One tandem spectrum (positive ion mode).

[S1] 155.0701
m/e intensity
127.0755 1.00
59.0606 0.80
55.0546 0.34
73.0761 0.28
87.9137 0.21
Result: Best ion formula, uncertain: C8H11O3+. A better scan would help confirm this. The spectrum may be mixed. Retention time: 1.2 min. Collision energy 40.

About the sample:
Organism or sample type: Mus musculus
Mass spectrometer: Thermo Q Exactive Plus Orbitrap
Dose: 20 ng/mL
Material: bone marrow-derived macrophages
Treatment: IL-4
Genotype: wild type
Time: 16 hours
This injection: chromatography: HILIC; XBridge Amide (100 x 4.6mm, 3.5um)
Project: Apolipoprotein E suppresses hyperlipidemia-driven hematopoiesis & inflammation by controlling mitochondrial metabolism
